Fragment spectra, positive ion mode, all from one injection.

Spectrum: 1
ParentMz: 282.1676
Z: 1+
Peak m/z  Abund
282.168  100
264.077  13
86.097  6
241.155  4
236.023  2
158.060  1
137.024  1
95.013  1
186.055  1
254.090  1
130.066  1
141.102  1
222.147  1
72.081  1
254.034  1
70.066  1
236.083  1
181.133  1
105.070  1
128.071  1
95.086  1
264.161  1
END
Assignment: Fragments with one fitting formula: 128.071 C6H10NO2+, 95.086 C7H11+, 86.097 C5H12N+, 72.081 C4H10N+. Elutes at 9.2 min.

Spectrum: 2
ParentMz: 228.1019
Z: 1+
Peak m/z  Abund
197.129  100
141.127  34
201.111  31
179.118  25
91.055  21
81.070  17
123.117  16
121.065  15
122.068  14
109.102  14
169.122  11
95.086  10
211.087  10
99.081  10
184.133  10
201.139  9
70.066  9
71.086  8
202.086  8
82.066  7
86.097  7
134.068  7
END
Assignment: Fragments with one fitting formula: 121.065 C8H9O+, 99.081 C6H11O+, 95.086 C7H11+, 91.055 C7H7+, 86.097 C5H12N+, 82.066 C5H8N+, 81.070 C6H9+, 71.086 C5H11+. Elutes at 9.3 min.

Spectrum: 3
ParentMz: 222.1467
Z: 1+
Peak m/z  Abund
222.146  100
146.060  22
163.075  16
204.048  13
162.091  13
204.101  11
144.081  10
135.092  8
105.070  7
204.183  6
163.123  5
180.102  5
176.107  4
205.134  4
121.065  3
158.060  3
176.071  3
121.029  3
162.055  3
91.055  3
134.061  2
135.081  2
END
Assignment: Composition C11H21NNaO2+; not identified further. This ion alone may not settle the call. Elutes at 9.2 min.

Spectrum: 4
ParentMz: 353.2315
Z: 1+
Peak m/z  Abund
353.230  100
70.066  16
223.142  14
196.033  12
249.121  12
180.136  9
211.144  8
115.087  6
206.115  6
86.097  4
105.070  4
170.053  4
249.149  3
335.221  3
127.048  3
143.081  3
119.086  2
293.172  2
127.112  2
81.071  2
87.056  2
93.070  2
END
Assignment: Losses from the precursor: H2O to 335.221. Fragments with one fitting formula: 143.081 C6H11N2O2+, 127.112 C8H15O+, 119.086 C9H11+, 115.087 C5H11N2O+, 105.070 C8H9+, 93.070 C7H9+, 87.056 C3H7N2O+, 86.097 C5H12N+, 81.071 C6H9+. Elutes at 9.2 min.

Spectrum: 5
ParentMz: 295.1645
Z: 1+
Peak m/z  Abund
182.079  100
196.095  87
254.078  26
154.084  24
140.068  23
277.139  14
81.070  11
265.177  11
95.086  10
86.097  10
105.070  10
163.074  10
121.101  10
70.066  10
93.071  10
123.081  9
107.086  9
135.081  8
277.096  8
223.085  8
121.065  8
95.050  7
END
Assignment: Fragments with one fitting formula: 135.081 C9H11O+, 123.081 C8H11O+, 121.101 C9H13+, 121.065 C8H9O+, 107.086 C8H11+, 105.070 C8H9+, 95.086 C7H11+, 95.050 C6H7O+, 93.071 C7H9+, 86.097 C5H12N+, 81.070 C6H9+. Elutes at 9.1 min.

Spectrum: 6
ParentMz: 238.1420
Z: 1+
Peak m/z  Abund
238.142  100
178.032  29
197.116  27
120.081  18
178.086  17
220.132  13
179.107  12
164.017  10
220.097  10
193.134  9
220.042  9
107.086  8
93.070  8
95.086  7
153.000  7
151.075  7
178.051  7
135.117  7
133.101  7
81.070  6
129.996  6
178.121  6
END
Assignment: Losses from the precursor: H2O to 220.132, C2H4O2 to 178.121. Fragments with one fitting formula: 135.117 C10H15+, 133.101 C10H13+, 95.086 C7H11+, 81.070 C6H9+. Elutes at 9.1 min.

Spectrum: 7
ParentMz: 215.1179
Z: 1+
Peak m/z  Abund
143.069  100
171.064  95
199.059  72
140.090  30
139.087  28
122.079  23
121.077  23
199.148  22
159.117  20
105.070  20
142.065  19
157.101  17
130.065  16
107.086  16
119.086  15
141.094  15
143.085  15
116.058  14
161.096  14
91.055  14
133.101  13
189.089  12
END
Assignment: Composition C13H15N2O+; not identified further. A better scan would help confirm this. Some main peaks are unassigned, so the spectrum may be mixed. Elutes at 9.3 min.

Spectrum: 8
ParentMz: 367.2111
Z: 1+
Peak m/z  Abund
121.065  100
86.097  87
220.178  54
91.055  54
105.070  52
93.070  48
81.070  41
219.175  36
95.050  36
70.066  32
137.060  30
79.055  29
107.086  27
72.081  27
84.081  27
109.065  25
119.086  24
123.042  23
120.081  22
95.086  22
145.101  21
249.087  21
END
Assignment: Fragments with one fitting formula: 145.101 C11H13+, 121.065 C8H9O+, 120.081 C8H10N+, 119.086 C9H11+, 109.065 C7H9O+, 107.086 C8H11+, 105.070 C8H9+, 95.086 C7H11+, 95.050 C6H7O+, 93.070 C7H9+, 91.055 C7H7+, 86.097 C5H12N+, 84.081 C5H10N+, 81.070 C6H9+, 79.055 C6H7+, 72.081 C4H10N+. Elutes at 9.2 min.

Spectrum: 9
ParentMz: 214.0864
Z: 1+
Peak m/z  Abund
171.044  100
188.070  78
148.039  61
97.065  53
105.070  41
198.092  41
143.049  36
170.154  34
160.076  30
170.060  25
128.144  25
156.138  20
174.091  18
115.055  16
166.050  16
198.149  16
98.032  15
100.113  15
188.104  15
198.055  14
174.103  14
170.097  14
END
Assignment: Tentative composition C13H12NO2+. The call may need more than this one scan. (p = 0.75). Elutes at 9.1 min.
Assigned peaks: 198.055 C12H8NO2+ (loss of CH4) | 188.070 C11H10NO2+ (loss of C2H2) | 171.044 C11H7O2+ (loss of C2H5N) | 170.097 C12H12N+ (loss of CO2) | 170.060 C11H8NO+ (loss of C2H4O) | 160.076 C10H10NO+ (loss of C3H2O) | 148.039 C8H6NO2+ (loss of C5H6) | 143.049 C10H7O+ (loss of C3H5NO) | 115.055 C9H7+ (loss of C4H5NO2) | 105.070 C8H9+

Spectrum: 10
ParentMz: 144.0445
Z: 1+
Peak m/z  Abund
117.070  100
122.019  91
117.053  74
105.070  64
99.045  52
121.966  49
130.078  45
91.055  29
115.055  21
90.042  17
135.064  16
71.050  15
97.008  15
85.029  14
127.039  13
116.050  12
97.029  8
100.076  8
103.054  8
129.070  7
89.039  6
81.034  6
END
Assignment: Tentative composition C9H6NO+. This ion alone may not settle the call. Some main peaks are unassigned, so the spectrum may be mixed. Elutes at 9.1 min.

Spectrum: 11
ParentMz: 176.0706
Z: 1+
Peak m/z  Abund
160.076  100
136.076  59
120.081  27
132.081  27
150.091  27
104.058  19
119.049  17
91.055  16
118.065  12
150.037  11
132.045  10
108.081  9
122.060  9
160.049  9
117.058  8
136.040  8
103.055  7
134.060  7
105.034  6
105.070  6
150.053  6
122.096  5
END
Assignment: Composition C10H10NO2+; not identified further. (p = 1.00). Elutes at 9.2 min.
Assigned peaks: 136.040 C7H6NO2+ (loss of C3H4) | 134.060 C8H8NO+ (loss of C2H2O) | 132.081 C9H10N+ (loss of CO2) | 132.045 C8H6NO+ (loss of C2H4O) | 122.060 C7H8NO+ (loss of C3H2O) | 120.081 C8H10N+ (loss of C2O2) | 119.049 C8H7O+ (loss of C2H3NO) | 118.065 C8H8N+ (loss of C2H2O2) | 105.070 C8H9+ (loss of C2HNO2) | 105.034 C7H5O+ (loss of C3H5NO) | 103.055 C8H7+ (loss of C2H3NO2) | 91.055 C7H7+ (loss of C3H3NO2)

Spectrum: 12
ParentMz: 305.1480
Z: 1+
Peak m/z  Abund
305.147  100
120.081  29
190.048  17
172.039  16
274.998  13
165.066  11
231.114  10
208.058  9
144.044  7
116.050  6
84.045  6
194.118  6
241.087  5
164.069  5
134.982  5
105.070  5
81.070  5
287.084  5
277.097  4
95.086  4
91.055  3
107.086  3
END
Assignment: Fragments with one fitting formula: 120.081 C8H10N+, 116.050 C8H6N+, 107.086 C8H11+, 105.070 C8H9+, 95.086 C7H11+, 91.055 C7H7+, 84.045 C4H6NO+, 81.070 C6H9+. Elutes at 9.3 min.

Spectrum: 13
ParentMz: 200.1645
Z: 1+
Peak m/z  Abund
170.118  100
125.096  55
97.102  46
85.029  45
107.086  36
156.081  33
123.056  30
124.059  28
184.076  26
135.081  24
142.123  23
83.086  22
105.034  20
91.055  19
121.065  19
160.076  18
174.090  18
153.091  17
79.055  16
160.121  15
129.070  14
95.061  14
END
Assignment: Tentative composition C11H22NO2+. (p = 0.86). Elutes at 9.3 min.
Assigned peaks: 170.118 C9H16NO2+ (loss of C2H6) | 142.123 C8H16NO+ (loss of C3H6O) | 125.096 C8H13O+ (loss of C3H9NO) | 107.086 C8H11+ (loss of C3H11NO2) | 97.102 C7H13+ | 91.055 C7H7+ | 85.029 C4H5O2+ | 83.086 C6H11+ | 79.055 C6H7+

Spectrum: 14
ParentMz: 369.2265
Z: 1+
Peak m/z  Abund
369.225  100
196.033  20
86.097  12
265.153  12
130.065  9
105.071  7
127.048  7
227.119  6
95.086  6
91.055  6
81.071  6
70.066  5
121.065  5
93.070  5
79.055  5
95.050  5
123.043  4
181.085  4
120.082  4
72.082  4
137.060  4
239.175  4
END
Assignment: Fragments with one fitting formula: 130.065 C9H8N+, 121.065 C8H9O+, 105.071 C8H9+, 95.086 C7H11+, 93.070 C7H9+, 91.055 C7H7+, 86.097 C5H12N+. Elutes at 9.3 min.

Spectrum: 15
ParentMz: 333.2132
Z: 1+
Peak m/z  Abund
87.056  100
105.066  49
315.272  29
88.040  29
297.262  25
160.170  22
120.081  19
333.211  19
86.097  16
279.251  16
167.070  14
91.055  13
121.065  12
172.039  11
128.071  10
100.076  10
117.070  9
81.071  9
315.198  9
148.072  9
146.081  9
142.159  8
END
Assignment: Tentative formulas, best first: C14H29N4O5+, score 0.35. Fragments with one fitting formula: 160.170 C9H22NO+, 146.081 C6H12NO3+, 142.159 C9H20N+, 128.071 C6H10NO2+, 121.065 C8H9O+, 120.081 C8H10N+, 117.070 C9H9+, 105.066 C3H9N2O2+, 100.076 C5H10NO+, 91.055 C7H7+, 88.040 C3H6NO2+, 87.056 C3H7N2O+, 86.097 C5H12N+, 81.071 C6H9+. Elutes at 9.2 min.

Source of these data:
Instrument: Q Exactive
Medium: MYM
Run type: medium control
Extract: methanol
Study: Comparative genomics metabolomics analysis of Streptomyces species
